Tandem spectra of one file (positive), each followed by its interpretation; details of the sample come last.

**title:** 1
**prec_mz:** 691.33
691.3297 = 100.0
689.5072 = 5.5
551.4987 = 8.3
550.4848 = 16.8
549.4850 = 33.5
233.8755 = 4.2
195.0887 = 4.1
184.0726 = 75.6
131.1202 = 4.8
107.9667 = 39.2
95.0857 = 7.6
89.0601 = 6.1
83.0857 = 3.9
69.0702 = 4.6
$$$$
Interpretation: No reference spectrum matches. No formula scored well. Fragments with one fitting formula: 95.0857 C7H11+, 89.0601 C4H9O2+, 83.0857 C6H11+, 69.0702 C5H9+. Observed at 915 s.

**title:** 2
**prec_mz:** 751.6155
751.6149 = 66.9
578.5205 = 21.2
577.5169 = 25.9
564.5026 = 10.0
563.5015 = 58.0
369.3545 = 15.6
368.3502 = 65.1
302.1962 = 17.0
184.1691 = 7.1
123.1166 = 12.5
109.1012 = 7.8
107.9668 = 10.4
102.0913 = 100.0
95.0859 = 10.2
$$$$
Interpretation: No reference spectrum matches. No formula scored well. Fragments with one fitting formula: 123.1166 C9H15+, 109.1012 C8H13+, 95.0859 C7H11+. Observed at 916 s.

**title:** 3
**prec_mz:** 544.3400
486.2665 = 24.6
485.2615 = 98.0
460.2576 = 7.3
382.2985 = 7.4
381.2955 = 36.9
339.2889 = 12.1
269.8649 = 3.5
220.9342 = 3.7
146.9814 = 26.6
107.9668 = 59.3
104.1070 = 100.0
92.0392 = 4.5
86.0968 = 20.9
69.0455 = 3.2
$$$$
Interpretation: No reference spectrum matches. No formula scored well. Fragments with one fitting formula: 104.1070 C5H14NO+, 86.0968 C5H12N+. Often a marker: 104.1070 (choline), 86.0968 (leucine or isoleucine immonium); isomers are possible. Observed at 926 s.

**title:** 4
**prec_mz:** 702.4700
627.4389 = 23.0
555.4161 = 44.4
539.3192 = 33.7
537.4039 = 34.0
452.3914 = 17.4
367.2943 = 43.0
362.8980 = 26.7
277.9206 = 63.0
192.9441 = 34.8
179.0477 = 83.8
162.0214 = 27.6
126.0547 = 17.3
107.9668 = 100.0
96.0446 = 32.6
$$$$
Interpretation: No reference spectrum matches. No formula scored well. Fragments with one fitting formula: 96.0446 C5H6NO+. Observed at 941 s.

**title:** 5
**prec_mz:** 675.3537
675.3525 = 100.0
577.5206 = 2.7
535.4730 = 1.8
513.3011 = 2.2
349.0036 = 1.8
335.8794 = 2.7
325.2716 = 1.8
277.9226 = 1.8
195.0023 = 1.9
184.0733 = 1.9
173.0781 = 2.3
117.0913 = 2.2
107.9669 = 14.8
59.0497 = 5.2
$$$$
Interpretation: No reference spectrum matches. No formula scored well. Fragments with one fitting formula: 117.0913 C6H13O2+, 59.0497 C3H7O+. Observed at 944 s.

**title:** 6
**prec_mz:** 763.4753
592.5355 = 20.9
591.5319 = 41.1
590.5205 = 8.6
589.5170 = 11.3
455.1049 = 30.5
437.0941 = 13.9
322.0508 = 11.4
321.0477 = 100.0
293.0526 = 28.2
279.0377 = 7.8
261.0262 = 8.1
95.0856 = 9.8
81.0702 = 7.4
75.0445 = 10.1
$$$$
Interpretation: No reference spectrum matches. No formula scored well. Fragments with one fitting formula: 95.0856 C7H11+, 81.0702 C6H9+, 75.0445 C3H7O2+. Observed at 945 s.

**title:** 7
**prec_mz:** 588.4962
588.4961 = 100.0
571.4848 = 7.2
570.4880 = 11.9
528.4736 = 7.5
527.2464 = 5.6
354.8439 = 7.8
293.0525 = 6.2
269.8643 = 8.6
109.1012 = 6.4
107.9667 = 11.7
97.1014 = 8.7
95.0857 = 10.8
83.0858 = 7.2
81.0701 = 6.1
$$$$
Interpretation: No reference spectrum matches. No formula scored well. Fragments with one fitting formula: 109.1012 C8H13+, 97.1014 C7H13+, 95.0857 C7H11+, 83.0858 C6H11+, 81.0701 C6H9+. Observed at 956 s.

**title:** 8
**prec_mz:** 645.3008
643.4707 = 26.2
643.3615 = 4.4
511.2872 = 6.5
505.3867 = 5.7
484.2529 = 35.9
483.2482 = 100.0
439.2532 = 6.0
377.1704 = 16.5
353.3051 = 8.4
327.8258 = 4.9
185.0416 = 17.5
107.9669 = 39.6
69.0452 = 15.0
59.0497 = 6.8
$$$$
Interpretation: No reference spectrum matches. No formula scored well. Fragments with one fitting formula: 69.0452 C3H5N2+, 59.0497 C3H7O+. Observed at 958 s.

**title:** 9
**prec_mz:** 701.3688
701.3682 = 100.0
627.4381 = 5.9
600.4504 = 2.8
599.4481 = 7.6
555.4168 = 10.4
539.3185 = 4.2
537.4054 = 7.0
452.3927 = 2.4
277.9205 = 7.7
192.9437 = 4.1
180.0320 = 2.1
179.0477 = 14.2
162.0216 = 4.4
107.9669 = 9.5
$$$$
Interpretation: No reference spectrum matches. No formula scored well. Observed at 965 s.

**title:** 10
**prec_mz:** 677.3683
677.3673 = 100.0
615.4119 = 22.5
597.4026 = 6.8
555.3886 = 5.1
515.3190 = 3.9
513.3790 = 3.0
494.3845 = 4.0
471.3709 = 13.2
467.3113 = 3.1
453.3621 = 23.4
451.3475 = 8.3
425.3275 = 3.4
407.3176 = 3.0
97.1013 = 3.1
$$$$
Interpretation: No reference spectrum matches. No formula scored well. Fragments with one fitting formula: 97.1013 C7H13+. Observed at 971 s.

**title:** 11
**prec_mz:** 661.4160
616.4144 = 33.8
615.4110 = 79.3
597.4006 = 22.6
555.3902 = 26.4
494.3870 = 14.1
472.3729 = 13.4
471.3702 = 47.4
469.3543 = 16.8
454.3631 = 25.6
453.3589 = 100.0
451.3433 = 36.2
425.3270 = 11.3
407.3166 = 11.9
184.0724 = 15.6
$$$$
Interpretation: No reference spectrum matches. No formula scored well. Observed at 978 s.

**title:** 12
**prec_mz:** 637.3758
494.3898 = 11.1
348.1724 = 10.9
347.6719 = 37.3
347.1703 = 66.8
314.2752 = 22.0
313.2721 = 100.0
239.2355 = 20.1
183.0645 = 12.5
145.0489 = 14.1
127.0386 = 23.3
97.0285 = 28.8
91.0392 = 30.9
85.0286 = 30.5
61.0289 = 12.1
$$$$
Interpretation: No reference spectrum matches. No formula scored well. Fragments with one fitting formula: 97.0285 C5H5O2+, 91.0392 C3H7O3+, 85.0286 C4H5O2+, 61.0289 C2H5O2+. Observed at 991 s.

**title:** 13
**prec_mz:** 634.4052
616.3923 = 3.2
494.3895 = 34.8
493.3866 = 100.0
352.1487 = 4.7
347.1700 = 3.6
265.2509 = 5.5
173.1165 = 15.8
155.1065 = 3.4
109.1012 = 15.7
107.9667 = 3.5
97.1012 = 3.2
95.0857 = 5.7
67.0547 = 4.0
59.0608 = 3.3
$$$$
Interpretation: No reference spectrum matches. No formula scored well. Fragments with one fitting formula: 109.1012 C8H13+, 95.0857 C7H11+. Observed at 1000 s.

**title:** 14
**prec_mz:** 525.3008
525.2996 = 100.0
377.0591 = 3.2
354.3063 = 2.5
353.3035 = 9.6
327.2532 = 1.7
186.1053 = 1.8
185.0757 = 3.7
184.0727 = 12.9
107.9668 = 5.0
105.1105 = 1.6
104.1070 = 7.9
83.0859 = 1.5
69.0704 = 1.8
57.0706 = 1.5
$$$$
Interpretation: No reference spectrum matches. No formula scored well. Fragments with one fitting formula: 104.1070 C5H14NO+, 83.0859 C6H11+, 69.0704 C5H9+, 57.0706 C4H9+. Often a marker: 104.1070 (choline); isomers are possible. Observed at 1005 s.

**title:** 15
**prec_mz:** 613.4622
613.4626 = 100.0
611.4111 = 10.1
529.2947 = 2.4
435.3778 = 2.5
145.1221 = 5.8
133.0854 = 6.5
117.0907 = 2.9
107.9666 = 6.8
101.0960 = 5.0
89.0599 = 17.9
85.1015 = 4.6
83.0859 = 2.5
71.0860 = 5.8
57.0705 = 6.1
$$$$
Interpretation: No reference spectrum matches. No formula scored well. Fragments with one fitting formula: 89.0599 C4H9O2+, 85.1015 C6H13+, 83.0859 C6H11+, 71.0860 C5H11+, 57.0705 C4H9+. Often a marker: 89.0599 (polyethylene glycol unit); isomers are possible. Observed at 1011 s.

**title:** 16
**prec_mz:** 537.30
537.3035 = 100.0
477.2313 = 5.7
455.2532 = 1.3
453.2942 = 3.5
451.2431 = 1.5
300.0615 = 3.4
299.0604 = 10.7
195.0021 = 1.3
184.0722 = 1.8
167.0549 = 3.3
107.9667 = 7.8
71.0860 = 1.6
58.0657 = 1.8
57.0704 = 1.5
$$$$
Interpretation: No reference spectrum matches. No formula scored well. Fragments with one fitting formula: 71.0860 C5H11+, 58.0657 C3H8N+, 57.0704 C4H9+. Observed at 1013 s.

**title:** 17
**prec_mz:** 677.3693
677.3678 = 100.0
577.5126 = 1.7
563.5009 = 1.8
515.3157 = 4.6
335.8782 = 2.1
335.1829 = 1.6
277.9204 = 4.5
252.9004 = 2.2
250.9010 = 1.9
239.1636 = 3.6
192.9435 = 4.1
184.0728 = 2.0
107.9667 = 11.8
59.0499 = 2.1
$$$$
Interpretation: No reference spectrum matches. No formula scored well. Fragments with one fitting formula: 59.0499 C3H7O+. Observed at 1016 s.

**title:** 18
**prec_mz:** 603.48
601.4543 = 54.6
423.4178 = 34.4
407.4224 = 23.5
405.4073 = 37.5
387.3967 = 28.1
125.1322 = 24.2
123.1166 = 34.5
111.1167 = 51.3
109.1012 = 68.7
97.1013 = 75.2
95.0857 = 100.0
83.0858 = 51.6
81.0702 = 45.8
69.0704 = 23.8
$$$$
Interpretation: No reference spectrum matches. No formula scored well. Fragments with one fitting formula: 125.1322 C9H17+, 123.1166 C9H15+, 111.1167 C8H15+, 109.1012 C8H13+, 97.1013 C7H13+, 95.0857 C7H11+, 83.0858 C6H11+, 81.0702 C6H9+, 69.0704 C5H9+. Observed at 1032 s.

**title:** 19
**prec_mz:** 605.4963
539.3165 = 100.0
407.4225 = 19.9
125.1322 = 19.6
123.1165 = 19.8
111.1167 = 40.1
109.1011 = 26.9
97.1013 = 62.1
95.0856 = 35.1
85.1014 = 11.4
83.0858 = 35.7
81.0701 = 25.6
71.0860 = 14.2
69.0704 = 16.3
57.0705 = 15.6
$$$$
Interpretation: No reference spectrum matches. No formula scored well. Fragments with one fitting formula: 125.1322 C9H17+, 123.1165 C9H15+, 111.1167 C8H15+, 109.1011 C8H13+, 97.1013 C7H13+, 95.0856 C7H11+, 85.1014 C6H13+, 83.0858 C6H11+, 81.0701 C6H9+, 71.0860 C5H11+, 69.0704 C5H9+, 57.0705 C4H9+. Observed at 1040 s.

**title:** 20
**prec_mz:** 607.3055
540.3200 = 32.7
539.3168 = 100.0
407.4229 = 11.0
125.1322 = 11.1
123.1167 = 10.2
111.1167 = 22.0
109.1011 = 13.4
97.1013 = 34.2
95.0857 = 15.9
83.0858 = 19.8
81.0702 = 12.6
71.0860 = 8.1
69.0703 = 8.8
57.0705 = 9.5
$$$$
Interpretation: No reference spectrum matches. No formula scored well. Fragments with one fitting formula: 125.1322 C9H17+, 123.1167 C9H15+, 111.1167 C8H15+, 109.1011 C8H13+, 97.1013 C7H13+, 95.0857 C7H11+, 83.0858 C6H11+, 81.0702 C6H9+, 71.0860 C5H11+, 69.0703 C5H9+, 57.0705 C4H9+. Observed at 1041 s.

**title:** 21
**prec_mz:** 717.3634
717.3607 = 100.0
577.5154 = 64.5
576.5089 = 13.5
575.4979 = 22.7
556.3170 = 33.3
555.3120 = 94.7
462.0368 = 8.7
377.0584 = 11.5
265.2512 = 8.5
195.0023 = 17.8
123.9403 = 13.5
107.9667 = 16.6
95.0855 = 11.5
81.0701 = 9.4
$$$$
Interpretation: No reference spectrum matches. No formula scored well. Fragments with one fitting formula: 95.0855 C7H11+, 81.0701 C6H9+. Observed at 1043 s.

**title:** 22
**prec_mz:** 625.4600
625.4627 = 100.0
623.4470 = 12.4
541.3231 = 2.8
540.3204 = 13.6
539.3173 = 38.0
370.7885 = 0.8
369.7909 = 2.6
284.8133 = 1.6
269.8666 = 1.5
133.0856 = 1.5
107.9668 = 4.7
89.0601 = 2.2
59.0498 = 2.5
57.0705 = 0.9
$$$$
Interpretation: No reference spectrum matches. No formula scored well. Fragments with one fitting formula: 89.0601 C4H9O2+, 59.0498 C3H7O+. Observed at 1050 s.

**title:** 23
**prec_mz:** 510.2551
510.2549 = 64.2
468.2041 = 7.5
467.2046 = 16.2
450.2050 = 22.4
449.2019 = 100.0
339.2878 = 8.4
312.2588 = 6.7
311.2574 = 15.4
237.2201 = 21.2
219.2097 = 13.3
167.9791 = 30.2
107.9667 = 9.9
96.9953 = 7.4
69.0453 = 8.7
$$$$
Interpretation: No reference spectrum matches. No formula scored well. Fragments with one fitting formula: 69.0453 C3H5N2+. Observed at 1050 s.

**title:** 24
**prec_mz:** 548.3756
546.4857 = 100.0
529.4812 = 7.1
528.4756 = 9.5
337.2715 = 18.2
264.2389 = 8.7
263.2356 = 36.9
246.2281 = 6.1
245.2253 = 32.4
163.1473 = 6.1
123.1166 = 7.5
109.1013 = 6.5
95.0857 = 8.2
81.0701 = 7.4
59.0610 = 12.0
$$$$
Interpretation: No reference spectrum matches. No formula scored well. Fragments with one fitting formula: 123.1166 C9H15+, 109.1013 C8H13+, 95.0857 C7H11+, 81.0701 C6H9+, 59.0610 C2H7N2+. Observed at 1058 s.

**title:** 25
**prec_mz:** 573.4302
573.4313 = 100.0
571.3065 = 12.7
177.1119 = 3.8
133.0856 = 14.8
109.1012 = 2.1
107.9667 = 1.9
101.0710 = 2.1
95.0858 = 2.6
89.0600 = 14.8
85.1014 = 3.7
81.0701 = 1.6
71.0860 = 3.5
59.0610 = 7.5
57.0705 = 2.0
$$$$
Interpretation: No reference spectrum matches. No formula scored well. Fragments with one fitting formula: 109.1012 C8H13+, 101.0710 C4H9N2O+, 95.0858 C7H11+, 89.0600 C4H9O2+, 85.1014 C6H13+, 81.0701 C6H9+, 71.0860 C5H11+, 59.0610 C2H7N2+, 57.0705 C4H9+. Often a marker: 89.0600 (polyethylene glycol unit); isomers are possible. Observed at 1060 s.

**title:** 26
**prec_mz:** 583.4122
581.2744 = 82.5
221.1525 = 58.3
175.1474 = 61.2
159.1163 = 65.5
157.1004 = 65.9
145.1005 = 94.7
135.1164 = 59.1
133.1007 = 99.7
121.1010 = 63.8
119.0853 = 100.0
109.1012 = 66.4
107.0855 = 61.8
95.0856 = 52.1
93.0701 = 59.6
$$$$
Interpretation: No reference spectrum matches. No formula scored well. Fragments with one fitting formula: 121.1010 C9H13+, 119.0853 C9H11+, 109.1012 C8H13+, 107.0855 C8H11+, 95.0856 C7H11+, 93.0701 C7H9+. Observed at 1064 s.

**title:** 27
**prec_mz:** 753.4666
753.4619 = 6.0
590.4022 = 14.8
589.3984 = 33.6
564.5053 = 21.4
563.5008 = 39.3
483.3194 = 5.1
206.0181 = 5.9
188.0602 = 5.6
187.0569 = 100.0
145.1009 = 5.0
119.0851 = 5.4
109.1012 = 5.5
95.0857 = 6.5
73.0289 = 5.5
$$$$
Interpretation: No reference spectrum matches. No formula scored well. Fragments with one fitting formula: 145.1009 C11H13+, 109.1012 C8H13+, 95.0857 C7H11+, 73.0289 C3H5O2+. Observed at 1066 s.

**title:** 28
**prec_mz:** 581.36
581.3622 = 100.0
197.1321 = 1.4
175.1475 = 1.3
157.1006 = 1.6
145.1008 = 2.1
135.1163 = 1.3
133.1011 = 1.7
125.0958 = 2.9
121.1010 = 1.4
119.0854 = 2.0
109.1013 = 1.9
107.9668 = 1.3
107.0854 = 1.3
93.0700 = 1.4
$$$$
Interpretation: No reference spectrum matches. No formula scored well. Fragments with one fitting formula: 133.1011 C10H13+, 121.1010 C9H13+, 119.0854 C9H11+, 109.1013 C8H13+, 107.0854 C8H11+, 93.0700 C7H9+. Observed at 1071 s.

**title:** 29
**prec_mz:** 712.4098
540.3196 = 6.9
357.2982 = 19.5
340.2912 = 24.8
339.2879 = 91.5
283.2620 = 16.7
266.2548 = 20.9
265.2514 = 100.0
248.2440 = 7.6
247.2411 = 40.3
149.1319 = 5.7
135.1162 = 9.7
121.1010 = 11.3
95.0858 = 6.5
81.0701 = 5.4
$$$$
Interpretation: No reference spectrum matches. No formula scored well. Fragments with one fitting formula: 121.1010 C9H13+, 95.0858 C7H11+, 81.0701 C6H9+. Observed at 1075 s.

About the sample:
Sample origin: Nostoc punctiforme
Mass spectrometer: Q Exactive
Study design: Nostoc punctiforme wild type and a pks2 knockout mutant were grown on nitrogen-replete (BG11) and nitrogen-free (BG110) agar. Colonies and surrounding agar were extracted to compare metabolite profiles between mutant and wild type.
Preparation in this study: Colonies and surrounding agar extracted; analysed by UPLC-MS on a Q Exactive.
Run details: extract: colony and surrounding agar; genotype: wild type; strain: ATCC 29133 (PCC 73102)
Project: Nostoc punctiforme ATCC 29133
